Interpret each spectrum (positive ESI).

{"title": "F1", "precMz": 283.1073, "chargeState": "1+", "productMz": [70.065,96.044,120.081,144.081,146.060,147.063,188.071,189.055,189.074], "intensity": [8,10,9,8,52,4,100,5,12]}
Tentative formulas, best first: C16H15N2O3+ (81% of fragment height). By mass alone: 144.081 C10H10N+, 120.081 C8H10N+, 96.044 C5H6NO+, 70.065 C4H8N+. RT 142 s.

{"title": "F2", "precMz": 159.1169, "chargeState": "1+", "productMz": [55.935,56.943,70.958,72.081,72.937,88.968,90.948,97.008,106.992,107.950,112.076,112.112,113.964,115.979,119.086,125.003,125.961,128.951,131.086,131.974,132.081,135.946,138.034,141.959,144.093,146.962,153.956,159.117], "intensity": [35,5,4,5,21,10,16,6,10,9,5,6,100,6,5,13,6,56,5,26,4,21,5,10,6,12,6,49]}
The ion is C12H15+. May be an in-source fragment. Much of the strong signal is not assigned to this ion. RT 171 s.

{"title": "F3", "precMz": 168.1019, "chargeState": "1+", "productMz": [84.960,85.963,86.956,89.060,102.970,107.086,108.081,109.065,109.084,109.101,118.035,123.081,128.019,146.030,150.092,168.102], "intensity": [67,5,5,5,7,7,100,9,8,5,5,5,14,13,6,22], "ann": ["","","","","","C8H11+ (loss of CH3NO2)","C7H10N+ (loss of C2H4O2)","C7H9O+ (loss of C2H5NO)","","C8H13+ (loss of CHNO2)","","C8H11O+ (loss of CH3NO)","","","C9H12NO+ (loss of H2O)","C9H14NO2+ (precursor)"]}
Ion C9H14NO2+, likely [M+H]+ of C9H13NO2; structure open. This scan alone may not settle the call. RT 189 s.

{"title": "F4", "precMz": 282.1312, "chargeState": "1+", "productMz": [69.070,70.065,72.081,81.070,84.081,86.060,86.096,87.100,89.059,93.070,95.085,96.044,97.065,104.070,115.075,119.085,120.081,121.084,122.088,125.059,129.102,137.060,144.081,146.060,159.117,173.132,175.148,179.070,188.071,201.127,219.138,239.116,239.125,247.132,265.096,282.131], "intensity": [7,12,9,6,13,16,18,6,6,5,14,5,7,5,5,10,100,71,33,7,8,21,6,27,15,7,13,18,44,8,19,11,15,7,7,79], "ann": ["C5H9+","C4H8N+","C4H10N+","C6H9+","C5H10N+","C4H8NO+","C5H12N+","","C4H9O2+","C7H9+","C7H11+","C5H6NO+","C6H9O+","C4H10NO2+","C6H11O2+","C9H11+","C8H10N+","","","C7H9O2+","","C8H9O2+","C10H10N+","C9H8NO+","","","","C10H11O3+","","","","","C11H20NaO4+ (loss of HNCO)","","","C12H21NNaO5+ (precursor)"]}
Best ion formula, uncertain: C12H21NNaO5+. This ion alone may not settle the call. RT 144 s.

{"title": "F5", "precMz": 274.1438, "chargeState": "1+", "productMz": [70.065,74.024,86.097,126.091,130.065,156.081,159.092,160.095,172.076,184.076,188.071,189.995,202.087,203.090,208.005,233.985,240.065,251.995,256.133,258.076,274.144], "intensity": [6,5,7,7,9,4,58,5,5,24,5,10,100,6,5,6,5,7,22,6,54], "ann": ["C4H8N+","C2H4NO2+","C5H12N+","C7H12NO+","C9H8N+","C11H10N+","","","C11H10NO+","C12H10NO+ (loss of C4H10O2)","C11H10NO2+ (loss of C5H10O)","","C12H12NO2+ (loss of C4H8O)","","","","","","C16H18NO2+ (loss of H2O)","","C16H20NO3+ (precursor)"]}
Ion C16H20NO3+, likely [M+H]+ of C16H19NO3; structure open. RT 150 s.
Possible structures (probability): COc1c2c(nc3c(C)cccc13)OC(C(C)(C)O)C2 as [M+H]+ (in silico) 0.12; Edulinine, COc1c(CC(O)C(C)(C)O)c(=O)n(C)c2ccccc12 as [M+H-H2O]+ 0.10; Orijanone, COc1c(CC(=O)C(C)C)c(=O)n(C)c2ccccc12 as [M+H]+ 0.04; not listed 0.74

{"title": "F6", "precMz": 289.1183, "chargeState": "1+", "productMz": [130.065,168.081,170.096,171.100,180.081,182.097,188.071,198.092,210.091,212.071,216.102,217.105,226.086,227.085,245.095,272.092,273.095,289.118], "intensity": [5,5,50,6,15,5,10,6,13,5,100,15,8,21,15,46,9,23], "ann": ["C9H8N+","C12H10N+","C12H12N+","","C13H10N+","C13H12N+","C11H10NO2+","C13H12NO+ (loss of C2H5NO3)","C14H12NO+ (loss of CH5NO3)","C13H10NO2+ (loss of C2H7NO2)","C13H14NO2+ (loss of C2H3NO2)","","C14H12NO2+ (loss of CH5NO2)","","","C15H14NO4+ (loss of NH3)","","C15H17N2O4+ (precursor)"]}
Tentatively O=C(O)CCC1NC(C(=O)O)Cc2c1[nH]c1ccccc21 (C15H16N2O4, [M+H]+). Class: Harmala alkaloids. RT 143 s.
Possible structures for C15H16N2O4 [M+H]+ (probability): O=C(O)CCC1NC(C(=O)O)Cc2c1[nH]c1ccccc21 0.57; O=C(O)CCC1(C(=O)O)NCCc2c1[nH]c1ccccc21 0.04; not listed 0.39

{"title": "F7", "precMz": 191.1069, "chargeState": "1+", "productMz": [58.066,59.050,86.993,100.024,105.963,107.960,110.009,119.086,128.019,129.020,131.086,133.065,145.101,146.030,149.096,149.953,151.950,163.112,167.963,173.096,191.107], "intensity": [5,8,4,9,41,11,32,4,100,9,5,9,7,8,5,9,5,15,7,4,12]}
Best ion formula, uncertain: C12H15O2+. This ion alone may not settle the call. Much of the strong signal is not assigned to this ion. RT 196 s.

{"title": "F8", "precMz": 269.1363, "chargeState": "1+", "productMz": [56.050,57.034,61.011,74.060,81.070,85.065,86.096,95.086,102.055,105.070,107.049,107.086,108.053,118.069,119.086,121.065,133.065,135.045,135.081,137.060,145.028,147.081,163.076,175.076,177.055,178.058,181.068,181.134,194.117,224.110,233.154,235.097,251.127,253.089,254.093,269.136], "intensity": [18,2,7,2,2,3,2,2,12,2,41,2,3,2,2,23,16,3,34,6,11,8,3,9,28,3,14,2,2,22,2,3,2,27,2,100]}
By mass alone: 119.086 C9H11+, 102.055 C4H8NO2+, 95.086 C7H11+, 85.065 C5H9O+, 56.050 C3H6N+. RT 154 s.

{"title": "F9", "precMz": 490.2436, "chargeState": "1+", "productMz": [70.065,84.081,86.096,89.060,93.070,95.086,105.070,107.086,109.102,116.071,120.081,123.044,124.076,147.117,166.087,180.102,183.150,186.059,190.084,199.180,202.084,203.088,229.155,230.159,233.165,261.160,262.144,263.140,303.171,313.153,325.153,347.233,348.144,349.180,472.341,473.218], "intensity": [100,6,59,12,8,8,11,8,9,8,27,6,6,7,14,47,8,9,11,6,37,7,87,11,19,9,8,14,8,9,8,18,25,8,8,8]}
By mass alone: 166.087 C9H12NO2+, 147.117 C11H15+, 124.076 C7H10NO+, 123.044 C7H7O2+, 120.081 C8H10N+, 116.071 C5H10NO2+, 109.102 C8H13+, 107.086 C8H11+, 105.070 C8H9+, 95.086 C7H11+, 93.070 C7H9+, 89.060 C4H9O2+, 86.096 C5H12N+, 84.081 C5H10N+, 70.065 C4H8N+. Possible markers: 120.081 (phenylalanine immonium), 86.096 (leucine or isoleucine immonium), 70.065 (proline immonium). RT 190 s.

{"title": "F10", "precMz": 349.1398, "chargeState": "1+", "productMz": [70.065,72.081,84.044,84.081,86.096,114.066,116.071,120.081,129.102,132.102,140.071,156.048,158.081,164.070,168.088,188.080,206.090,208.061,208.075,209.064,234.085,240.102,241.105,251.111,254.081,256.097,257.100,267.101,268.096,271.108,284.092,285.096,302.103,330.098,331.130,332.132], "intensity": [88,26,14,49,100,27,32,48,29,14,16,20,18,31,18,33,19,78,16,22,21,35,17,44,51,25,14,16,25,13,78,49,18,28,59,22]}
Tentative formulas, best first: C17H21N2O6+ (78% of fragment height). If right, neutral C17H20N2O6, [M+H]+. Under C17H21N2O6+: assigned ions: 331.130 C17H19N2O5+, 302.103 C16H16NO5+, 284.092 C16H14NO4+, 271.108 C15H15N2O3+, 256.097 C15H14NO3+, 254.081 C15H12NO3+, 240.102 C15H14NO2+, 208.075 C14H10NO+, 208.061 C10H10NO4+, 164.070 C9H10NO2+, 158.081 C7H12NO3+, 140.071 C7H10NO2+, 132.102 C6H14NO2+, 129.102 C6H13N2O+, 120.081 C8H10N+, 116.071 C5H10NO2+, 86.096 C5H12N+, 84.081 C5H10N+, 84.044 C4H6NO+, 72.081 C4H10N+, 70.065 C4H8N+. Mass differences fit H2O to 331.130. RT 146 s.

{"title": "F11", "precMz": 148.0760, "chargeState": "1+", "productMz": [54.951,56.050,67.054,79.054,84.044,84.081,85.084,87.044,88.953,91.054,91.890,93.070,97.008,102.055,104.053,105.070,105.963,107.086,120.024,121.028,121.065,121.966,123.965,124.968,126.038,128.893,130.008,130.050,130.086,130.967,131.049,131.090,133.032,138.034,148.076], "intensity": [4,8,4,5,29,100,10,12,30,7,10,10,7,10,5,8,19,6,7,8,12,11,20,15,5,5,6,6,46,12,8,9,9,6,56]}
Best ion formula, uncertain: C9H10NO+. May be an in-source fragment. RT 163 s.

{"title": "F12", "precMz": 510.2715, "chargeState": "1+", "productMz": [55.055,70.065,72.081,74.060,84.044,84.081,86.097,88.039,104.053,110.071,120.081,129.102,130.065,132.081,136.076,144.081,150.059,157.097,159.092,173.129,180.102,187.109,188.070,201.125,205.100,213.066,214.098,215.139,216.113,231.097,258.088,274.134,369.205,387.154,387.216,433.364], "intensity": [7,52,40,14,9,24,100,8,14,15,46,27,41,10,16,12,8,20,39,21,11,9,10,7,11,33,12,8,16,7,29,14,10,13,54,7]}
Tentative formulas, best first: C27H36N5O5+ (96% of fragment height). By mass alone: 173.129 C8H17N2O2+, 159.092 C10H11N2+, 157.097 C7H13N2O2+, 144.081 C10H10N+, 136.076 C8H10NO+, 132.081 C9H10N+, 130.065 C9H8N+, 129.102 C6H13N2O+, 120.081 C8H10N+, 110.071 C5H8N3+, 88.039 C3H6NO2+, 86.097 C5H12N+, 84.081 C5H10N+, 84.044 C4H6NO+, 74.060 C3H8NO+, 72.081 C4H10N+, 70.065 C4H8N+, 55.055 C4H7+. Possible markers: 159.092 (tryptophan immonium), 136.076 (tyrosine immonium), 130.065 (indole methylene). RT 165 s.

{"title": "F13", "precMz": 450.1546, "chargeState": "1+", "productMz": [70.065,72.081,83.086,84.081,86.097,89.060,120.081,126.092,129.102,132.102,133.086,135.117,137.060,151.039,151.112,164.070,166.086,177.102,180.102,190.050,199.181,205.097,221.128,224.070,236.056,237.091,247.129,254.066,265.086,308.113,320.124,325.139,326.123,406.164,432.144,450.154], "intensity": [20,23,9,18,97,36,69,17,14,21,17,9,15,23,14,13,10,36,52,12,14,15,18,11,10,9,18,17,13,9,10,14,15,26,12,100], "ann": ["C4H8N+","C4H10N+","C6H11+","C5H10N+","C5H12N+","","C8H10N+","C7H12NO+","","C6H14NO2+","","C10H15+","C8H9O2+","C8H7O3+","C10H15O+","C9H10NO2+","C9H12NO2+","","C10H14NO2+","C10H8NO3+","","","","C14H10NO2+","C11H10NO5+","C16H13O2+","","C11H12NO6+","C17H13O3+","C15H18NO6+","","","","","C25H22NO6+ (loss of H2O)","C25H24NO7+ (precursor)"]}
Ion C25H24NO7+, likely [M+H]+ of C25H23NO7; structure open. RT 172 s.

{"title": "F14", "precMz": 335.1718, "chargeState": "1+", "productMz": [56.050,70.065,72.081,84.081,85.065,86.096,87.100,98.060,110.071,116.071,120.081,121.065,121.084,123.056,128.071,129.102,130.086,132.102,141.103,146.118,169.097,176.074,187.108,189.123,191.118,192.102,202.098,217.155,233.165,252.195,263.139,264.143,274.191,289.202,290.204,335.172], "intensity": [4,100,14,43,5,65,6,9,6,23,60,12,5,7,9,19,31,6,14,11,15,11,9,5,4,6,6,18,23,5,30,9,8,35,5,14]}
Tentative formulas, best first: C16H23N4O4+ (88% of fragment height). By mass alone: 169.097 C8H13N2O2+, 146.118 C7H16NO2+, 141.103 C7H13N2O+, 132.102 C6H14NO2+, 130.086 C6H12NO2+, 129.102 C6H13N2O+, 128.071 C6H10NO2+, 123.056 C6H7N2O+, 121.065 C8H9O+, 120.081 C8H10N+, 116.071 C5H10NO2+, 110.071 C5H8N3+, 98.060 C5H8NO+, 86.096 C5H12N+, 84.081 C5H10N+, 72.081 C4H10N+, 70.065 C4H8N+. Possible markers: 120.081 (phenylalanine immonium), 86.096 (leucine or isoleucine immonium), 84.081 (lysine or pipecolate immonium). RT 136 s.

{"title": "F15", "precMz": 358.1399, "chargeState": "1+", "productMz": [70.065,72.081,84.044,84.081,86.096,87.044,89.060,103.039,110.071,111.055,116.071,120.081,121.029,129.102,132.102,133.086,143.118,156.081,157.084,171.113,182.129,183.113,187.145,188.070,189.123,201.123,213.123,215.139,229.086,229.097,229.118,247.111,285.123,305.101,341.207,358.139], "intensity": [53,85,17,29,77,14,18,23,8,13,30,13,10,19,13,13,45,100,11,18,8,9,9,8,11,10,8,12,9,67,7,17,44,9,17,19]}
Tentative formulas, best first: C18H20N3O5+ (96% of fragment height). If right, neutral C18H19N3O5, [M+H]+. Under C18H20N3O5+: main product ions: 285.123 C16H17N2O3+, 229.097 C13H13N2O2+, 229.086 C14H13O3+, 188.070 C11H10NO2+, 183.113 C9H15N2O2+, 171.113 C8H15N2O2+, 156.081 C11H10N+, 132.102 C6H14NO2+, 129.102 C6H13N2O+, 121.029 C7H5O2+, 120.081 C8H10N+, 116.071 C5H10NO2+, 111.055 C5H7N2O+, 110.071 C5H8N3+, 103.039 C4H7O3+, 87.044 C4H7O2+, 86.096 C5H12N+, 84.081 C5H10N+, 84.044 C4H6NO+, 72.081 C4H10N+, 70.065 C4H8N+. Mass differences fit C5H7NO3 to 229.097. RT 139 s.

{"title": "F16", "precMz": 269.1496, "chargeState": "1+", "productMz": [122.060,164.071,165.074,182.081,193.123,206.081,224.092,225.095,251.164], "intensity": [5,100,9,13,6,11,33,4,5], "ann": ["C7H8NO+","C9H10NO2+","","C9H12NO3+ (loss of C4H9NO)","C12H17O2+ (loss of CH4N2O2)","C11H12NO3+ (loss of C2H9NO)","C11H14NO4+ (loss of C2H7N)","",""]}
Ion C13H21N2O4+, likely [M+NH4]+ of C13H17NO4; structure open. RT 142 s.

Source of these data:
Species: Homo sapiens
Mass spectrometer: Q Exactive
Study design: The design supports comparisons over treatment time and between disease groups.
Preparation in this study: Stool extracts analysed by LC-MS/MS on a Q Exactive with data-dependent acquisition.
Sample metadata: material: feces; time: week 2; clinical group: Crohn's disease
Study: Untargeted Metabolomics Samples UCSD
Tags: untargeted metabolomics, LCMS
Repository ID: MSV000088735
